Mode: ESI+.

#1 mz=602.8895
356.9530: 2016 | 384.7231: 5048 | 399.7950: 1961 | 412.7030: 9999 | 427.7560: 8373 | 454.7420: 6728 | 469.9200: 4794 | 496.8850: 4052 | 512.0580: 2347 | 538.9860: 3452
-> Reads as inorganic or metal-containing ion. Retention time: 2589 s.

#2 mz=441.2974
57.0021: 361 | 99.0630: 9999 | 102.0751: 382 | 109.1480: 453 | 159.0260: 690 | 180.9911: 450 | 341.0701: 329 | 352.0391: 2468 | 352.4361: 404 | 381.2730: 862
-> Ion formula probably C23H41N2O6+. This ion alone may not settle the call. Some main peaks are unassigned, so the spectrum may be mixed. Retention time: 2587 s.

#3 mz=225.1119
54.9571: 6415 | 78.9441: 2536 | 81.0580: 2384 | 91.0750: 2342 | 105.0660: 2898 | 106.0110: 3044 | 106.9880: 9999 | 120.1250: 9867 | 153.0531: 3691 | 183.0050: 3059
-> The ion is C12H17O4+. This scan alone may not settle the call. Some main peaks are unassigned, so the spectrum may be mixed. Retention time: 2590 s.

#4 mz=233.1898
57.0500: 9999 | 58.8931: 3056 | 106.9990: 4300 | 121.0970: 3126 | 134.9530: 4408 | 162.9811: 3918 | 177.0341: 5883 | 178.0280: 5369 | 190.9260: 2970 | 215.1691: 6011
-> Ion formula probably C16H25O+. Some main peaks are unassigned, so the spectrum may be mixed. Retention time: 2589 s.

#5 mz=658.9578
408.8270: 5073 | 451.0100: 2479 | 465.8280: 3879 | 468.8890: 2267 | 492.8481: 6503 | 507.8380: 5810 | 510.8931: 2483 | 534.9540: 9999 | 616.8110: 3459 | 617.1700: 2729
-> Reads as inorganic or metal-containing ion. Retention time: 2590 s.

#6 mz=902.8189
74.0301: 662 | 95.0570: 907 | 97.1200: 502 | 121.0050: 611 | 135.0930: 540 | 183.9621: 521 | 266.2031: 523 | 603.6071: 3110 [C41H79O2+] | 604.5991: 9057 [C40H78NO2+] | 605.5560: 9999
-> Ion formula probably C57H108NO6+. Retention time: 2589 s.

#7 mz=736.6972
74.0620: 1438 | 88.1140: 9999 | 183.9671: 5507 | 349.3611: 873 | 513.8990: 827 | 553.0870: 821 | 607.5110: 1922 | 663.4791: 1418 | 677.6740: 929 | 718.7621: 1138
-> Ion formula probably C50H90NO2+. Some main peaks are unassigned, so the spectrum may be mixed. Retention time: 2588 s.

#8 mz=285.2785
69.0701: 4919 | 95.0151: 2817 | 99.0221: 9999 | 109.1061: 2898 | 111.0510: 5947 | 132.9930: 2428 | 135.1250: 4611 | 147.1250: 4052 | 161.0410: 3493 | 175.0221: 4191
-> Ion formula probably C18H37O2+. Some main peaks are unassigned, so the spectrum may be mixed. Retention time: 2588 s.

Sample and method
Organism or sample type: Homo sapiens
MS platform: Orbitrap Eclipse
Method: MS/MS in quadrupole linear ion trap
Material: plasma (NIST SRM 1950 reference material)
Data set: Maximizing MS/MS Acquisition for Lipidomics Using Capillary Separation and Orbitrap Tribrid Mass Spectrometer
